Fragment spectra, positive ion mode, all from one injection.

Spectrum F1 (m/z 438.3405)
{"ions": [[81.071,172],[83.087,142],[85.102,249,"C6H13+"],[89.060,999,"C4H9O2+"],[95.087,128],[97.103,113],[98.986,269],[100.989,77],[109.102,63,"C8H13+"],[133.086,694],[177.114,114,"C11H15NO+•"],[239.149,386,"C10H23O6+ (C12H25NO lost)"],[393.321,460,"C21H45O6+ (CH3NO lost)"],[394.331,54]]}
Best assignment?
Tentative composition C22H48NO7+. This spectrum alone may not be enough to confirm it. (p = 0.62). Retention 386 s.
Ranked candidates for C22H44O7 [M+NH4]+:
  CCCCCCCCCCCC(=O)OCCOCCOCCOCCOCCO, p=21%
  other, p=79%

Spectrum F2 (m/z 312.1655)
{"ions": [[81.071,145],[83.087,76],[85.103,110],[89.060,724,"C4H9O2+"],[91.056,76],[95.086,175,"C7H11+"],[109.103,116],[133.086,618],[138.055,212],[177.112,117,"C8H17O4+ (C4H9NO4 lost)"],[239.149,999,"C10H23O6+ (C2H3NO2 lost)"],[240.151,151],[267.144,203,"C11H23O7+ (CH3NO lost)"],[295.230,85]]}
Which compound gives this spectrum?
Tentative composition C12H26NO8+. This spectrum alone may not be enough to confirm it. (p = 0.61). Retention 381 s.

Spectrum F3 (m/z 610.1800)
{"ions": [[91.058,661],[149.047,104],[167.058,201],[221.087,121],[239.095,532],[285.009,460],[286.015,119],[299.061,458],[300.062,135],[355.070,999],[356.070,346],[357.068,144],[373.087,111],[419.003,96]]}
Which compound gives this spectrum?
Likely siloxane background ion. (p = 0.95). Retention 398 s.

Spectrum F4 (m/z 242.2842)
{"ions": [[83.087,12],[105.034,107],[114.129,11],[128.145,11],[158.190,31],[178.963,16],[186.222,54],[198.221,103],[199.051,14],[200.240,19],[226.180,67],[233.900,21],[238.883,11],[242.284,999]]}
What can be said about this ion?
Ion formula C16H36N+; adduct and structure open. This scan alone may not settle the call. Retention 391 s.

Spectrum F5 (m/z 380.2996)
{"ions": [[85.103,244],[89.060,999,"C4H9O2+"],[97.102,43],[107.071,45,"C4H11O3+"],[133.086,425],[177.114,132],[195.123,509,"C8H19O5+ (C11H23NO lost)"],[210.153,33],[229.218,39],[246.959,36],[252.796,33],[255.067,30],[335.278,531,"C18H39O5+ (CH3NO lost)"],[336.286,101]]}
Best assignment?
Likely formula C19H38O6 ([M+NH4]+, ion C19H42NO6+). This scan alone may not settle the call. (p = 0.72). Retention 392 s.

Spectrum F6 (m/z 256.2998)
{"ions": [[89.061,7],[95.087,5],[142.124,6],[144.175,129,"C9H22N+ (C8H16 lost)"],[145.180,8],[214.219,7],[215.223,15],[239.151,8],[240.099,5],[256.300,999,"C17H38N+ precursor"]]}
What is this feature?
Ion formula C17H38N+; adduct and structure open. Class: Organonitrogen compounds. This scan alone may not settle the call. (p = 0.95). Retention 389 s.

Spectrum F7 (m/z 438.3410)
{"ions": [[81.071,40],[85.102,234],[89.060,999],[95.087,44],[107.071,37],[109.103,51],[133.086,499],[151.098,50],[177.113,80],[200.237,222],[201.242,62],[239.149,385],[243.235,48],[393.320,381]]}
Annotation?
Neutral losses: CH3NO to 393.320. Low-mass fragments fit 89.060 C4H9O2+, 85.102 C6H13+. Often a marker: 89.060 (polyethylene glycol unit); isomers are possible. Candidate ion formulas, none certain: C22H48NO7+ (score 0.13, explains 51%). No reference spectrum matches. Retention 398 s.

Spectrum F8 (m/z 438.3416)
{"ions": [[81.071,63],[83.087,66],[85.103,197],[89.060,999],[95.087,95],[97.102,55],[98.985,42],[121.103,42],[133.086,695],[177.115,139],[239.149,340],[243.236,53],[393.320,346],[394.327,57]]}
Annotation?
Neutral losses: CH3NO to 393.320. Low-mass fragments fit 89.060 C4H9O2+. Often a marker: 89.060 (polyethylene glycol unit); isomers are possible. Formula: undetermined. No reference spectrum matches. Retention 392 s.

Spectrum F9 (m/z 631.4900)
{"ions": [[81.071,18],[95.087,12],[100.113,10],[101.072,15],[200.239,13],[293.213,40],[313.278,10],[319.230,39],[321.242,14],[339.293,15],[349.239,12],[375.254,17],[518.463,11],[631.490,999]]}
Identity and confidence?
Tentative composition C37H68NaO6+. Retention 397 s.

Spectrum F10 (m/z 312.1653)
{"ions": [[81.071,83],[89.060,721,"C4H9O2+"],[91.056,64],[95.087,106],[133.086,527],[138.055,280],[151.098,73],[177.069,88],[177.115,71],[239.126,60],[239.149,999,"C10H23O6+ (C2H3NO2 lost)"],[240.153,128],[267.148,163],[312.169,92,"C12H26NO8+ precursor"]]}
Identity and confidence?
Tentative composition C12H26NO8+. This spectrum alone may not be enough to confirm it. (p = 0.55). Retention 387 s.

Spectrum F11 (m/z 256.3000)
{"ions": [[81.071,9],[83.087,6],[89.061,6],[95.087,8],[107.087,5],[109.102,6],[144.175,120,"C9H22N+ (C8H16 lost)"],[145.179,7],[214.219,19],[215.222,8],[239.152,5],[240.100,10],[240.197,5],[256.299,999,"C17H38N+ precursor"]]}
What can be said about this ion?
Ion formula C17H38N+; adduct and structure open. Class: Organonitrogen compounds. This scan alone may not settle the call. (p = 0.95). Retention 383 s.

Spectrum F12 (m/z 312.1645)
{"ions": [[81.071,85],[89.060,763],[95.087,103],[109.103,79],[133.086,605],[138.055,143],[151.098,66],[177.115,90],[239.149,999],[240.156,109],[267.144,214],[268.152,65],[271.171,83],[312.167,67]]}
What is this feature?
Neutral losses: CH3NO to 267.144. Candidate ion formulas, none certain: C12H26NO8+ (score 0.59, explains 55%). If right, neutral C12H22O8, [M+NH4]+. Under C12H26NO8+: fragment formulas: 267.144 C11H23O7+, 239.149 C10H23O6+, 89.060 C4H9O2+. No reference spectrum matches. Retention 393 s.

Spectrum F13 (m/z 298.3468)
{"ions": [[87.045,11],[89.061,18],[95.087,13],[102.129,22],[109.103,5],[133.087,5],[186.222,193,"C12H28N+ (C8H16 lost)"],[187.228,23],[253.199,6],[283.180,11],[298.346,999,"C20H44N+ precursor"]]}
Best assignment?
Ion formula C20H44N+; adduct and structure open. Class: Organonitrogen compounds. This scan alone may not settle the call. (p = 0.96). Retention 398 s.

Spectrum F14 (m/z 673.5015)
{"ions": [[81.071,52],[95.087,64],[109.103,49],[125.096,44,"C8H13O+"],[189.115,54],[227.128,64,"C12H19O4+"],[313.273,83,"C19H37O3+"],[319.225,124,"C18H32NaO3+"],[321.246,43],[335.219,141,"C18H32NaO4+"],[375.249,42],[377.267,54,"C21H38NaO4+"],[391.245,46,"C21H36NaO5+"],[673.501,999,"C39H70NaO7+ precursor"]]}
Best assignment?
Tentative composition C39H70NaO7+. Retention 379 s.

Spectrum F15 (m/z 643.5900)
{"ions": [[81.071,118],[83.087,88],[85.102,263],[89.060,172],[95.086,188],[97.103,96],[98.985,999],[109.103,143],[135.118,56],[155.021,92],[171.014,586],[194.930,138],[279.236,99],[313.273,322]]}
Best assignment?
Low-mass fragments fit 95.086 C7H11+, 89.060 C4H9O2+, 85.102 C6H13+. Often a marker: 89.060 (polyethylene glycol unit); isomers are possible. Formula: undetermined. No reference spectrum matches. Retention 389 s.

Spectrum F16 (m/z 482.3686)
{"ions": [[83.086,54,"C6H11+"],[85.102,132],[89.060,999,"C4H9O2+"],[95.086,60,"C7H11+"],[97.103,44],[101.061,51],[133.086,500],[177.112,238,"C8H17O4+"],[217.053,45],[243.235,73],[283.180,197],[437.356,202],[438.361,56],[447.352,49]]}
Identity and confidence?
Tentative composition C24H52NO8+. This scan alone may not settle the call. (p = 0.72). Retention 393 s.
Ranked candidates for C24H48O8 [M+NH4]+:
  CCCCCCCCCCCC(=O)OCCOCCOCCOCCOCCOCCO, p=22%
  other, p=78%

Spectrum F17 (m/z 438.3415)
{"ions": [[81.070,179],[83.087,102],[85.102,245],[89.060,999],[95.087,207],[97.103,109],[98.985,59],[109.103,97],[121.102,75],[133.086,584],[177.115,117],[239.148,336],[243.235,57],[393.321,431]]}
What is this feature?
Neutral losses: CH3NO to 393.321. Candidate ion formulas, none certain: C22H48NO7+ (score 0.68, explains 56%). If right, neutral C22H44O7, [M+NH4]+. Under C22H48NO7+: fragments: 393.321 C21H45O6+, 239.148 C10H23O6+, 89.060 C4H9O2+, 85.102 C6H13+, 81.070 C6H9+. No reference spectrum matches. Retention 380 s.

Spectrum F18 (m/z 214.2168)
{"ions": [[81.071,21],[83.087,22,"C6H11+ (C7H17NO lost)"],[85.102,16],[95.086,92,"C7H11+ (C6H17NO lost)"],[99.082,51],[109.102,16],[130.063,39],[130.123,176,"C7H16NO+ (C6H12 lost)"],[172.074,16],[173.085,24],[174.092,47],[175.099,16],[198.151,16],[214.216,999,"C13H28NO+ precursor"]]}
Identity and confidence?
Likely formula C13H27NO ([M+H]+, ion C13H28NO+). (p = 0.77). Retention 387 s.

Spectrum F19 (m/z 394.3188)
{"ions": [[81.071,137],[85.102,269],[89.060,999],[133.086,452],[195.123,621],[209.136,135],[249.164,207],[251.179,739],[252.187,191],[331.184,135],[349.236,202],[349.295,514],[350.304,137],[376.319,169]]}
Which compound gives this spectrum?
Tentative composition C28H41O+. What was isolated is the M+1 isotope of that ion. Retention 390 s.

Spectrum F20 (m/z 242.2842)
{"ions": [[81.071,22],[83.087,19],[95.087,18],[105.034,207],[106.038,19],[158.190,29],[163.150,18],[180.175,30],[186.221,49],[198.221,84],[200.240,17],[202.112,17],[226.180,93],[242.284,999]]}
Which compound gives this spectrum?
Ion formula C16H36N+; adduct and structure open. This scan alone may not settle the call. Retention 385 s.

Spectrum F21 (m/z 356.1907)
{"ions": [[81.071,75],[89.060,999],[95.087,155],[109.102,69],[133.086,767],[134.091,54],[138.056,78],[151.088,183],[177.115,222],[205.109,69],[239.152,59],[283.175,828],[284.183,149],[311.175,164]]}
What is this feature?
Low-mass fragments fit 89.060 C4H9O2+. Often a marker: 89.060 (polyethylene glycol unit); isomers are possible. Candidate ion formulas, none certain: C14H30NO9+ (score 0.37, explains 51%). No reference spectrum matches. Retention 391 s.

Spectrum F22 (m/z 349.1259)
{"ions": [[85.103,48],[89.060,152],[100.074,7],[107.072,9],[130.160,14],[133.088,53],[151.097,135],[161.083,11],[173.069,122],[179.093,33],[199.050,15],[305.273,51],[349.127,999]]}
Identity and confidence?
Low-mass fragments fit 151.097 C6H15O4+, 89.060 C4H9O2+. Often a marker: 89.060 (polyethylene glycol unit); isomers are possible. Formula: undetermined. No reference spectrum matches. Retention 397 s.

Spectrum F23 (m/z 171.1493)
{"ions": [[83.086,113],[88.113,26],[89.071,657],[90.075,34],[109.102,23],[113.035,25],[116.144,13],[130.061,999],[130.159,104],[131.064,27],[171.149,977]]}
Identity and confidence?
Likely formula C9H18N2O ([M+H]+, ion C9H19N2O+). Retention 386 s.

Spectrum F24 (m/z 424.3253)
{"ions": [[81.071,132],[83.087,148],[85.102,266,"C6H13+"],[89.060,999,"C4H9O2+"],[95.086,185,"C7H11+"],[97.103,104],[109.103,133],[121.102,70],[133.086,566],[167.058,103],[177.115,141,"C11H15NO+•"],[239.149,318,"C10H23O6+ (C11H23NO lost)"],[379.305,399,"C20H43O6+ (CH3NO lost)"],[380.317,97]]}
Which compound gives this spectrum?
Tentative composition C21H46NO7+. (p = 0.58). Retention 386 s.
Ranked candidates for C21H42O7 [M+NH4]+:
  CCCCCCCCCCOCCOCCOCCOCCOCCOC=O (in silico), p=13%
  other, p=87%

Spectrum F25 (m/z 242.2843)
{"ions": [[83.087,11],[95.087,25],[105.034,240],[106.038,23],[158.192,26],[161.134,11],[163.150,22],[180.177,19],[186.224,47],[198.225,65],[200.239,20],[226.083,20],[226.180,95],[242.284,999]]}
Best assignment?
Ion formula C16H36N+; adduct and structure open. This scan alone may not settle the call. Retention 379 s.

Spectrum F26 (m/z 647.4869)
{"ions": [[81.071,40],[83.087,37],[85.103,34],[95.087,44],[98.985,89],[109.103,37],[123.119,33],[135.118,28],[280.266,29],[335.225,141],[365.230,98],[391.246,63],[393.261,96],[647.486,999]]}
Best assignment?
Tentative composition C37H68NaO7+. This ion alone may not settle the call. Retention 381 s.

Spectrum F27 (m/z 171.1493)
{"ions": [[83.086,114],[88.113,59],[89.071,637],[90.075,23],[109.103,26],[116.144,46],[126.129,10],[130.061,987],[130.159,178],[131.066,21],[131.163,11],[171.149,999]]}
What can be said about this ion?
Tentative composition C9H19N2O+. Retention 392 s.

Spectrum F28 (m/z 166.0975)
{"ions": [[83.061,59,"C4H7N2+ (C4H5NO lost)"],[84.045,44,"C4H6NO+ (C4H6N2 lost)"],[107.061,14],[109.077,20],[122.072,24],[124.087,999,"C6H10N3+ (C2H2O lost)"],[125.071,79,"C6H9N2O+ (C2H3N lost)"],[125.082,498],[125.091,71],[126.066,16],[148.087,41,"C8H10N3+ (H2O lost)"],[150.066,43,"C7H8N3O+ (CH4 lost)"],[150.103,21],[166.097,355,"C8H12N3O+ precursor"]]}
What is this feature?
Likely formula C8H11N3O ([M+H]+, ion C8H12N3O+). (p = 0.90). Retention 393 s.
Ranked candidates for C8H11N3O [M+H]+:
  N-(2,5-dimethylpyrimidin-4-yl)acetamide, CC(=O)Nc1nc(C)ncc1C (in silico), p=9%
  CC(=O)Nc1cnc(C)nc1C (in silico), p=4%
  CC(=O)Nc1nc(C)cnc1C (in silico), p=4%
  other, p=83%

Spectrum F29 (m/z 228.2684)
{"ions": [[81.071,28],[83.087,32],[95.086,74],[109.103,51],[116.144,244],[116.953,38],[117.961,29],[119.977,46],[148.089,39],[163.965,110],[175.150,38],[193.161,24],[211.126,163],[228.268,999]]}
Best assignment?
Tentative composition C15H34N+. Retention 390 s.

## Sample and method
Source given for the study: Homo sapiens
Acquired on: Q Exactive
Preparation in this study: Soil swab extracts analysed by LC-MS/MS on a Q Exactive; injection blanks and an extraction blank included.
Treatment: corpse decomposition
Material: soil beneath corpse left hip
Health: post rupture
Setting: pine forest
Time: 16 days since placement
Dataset: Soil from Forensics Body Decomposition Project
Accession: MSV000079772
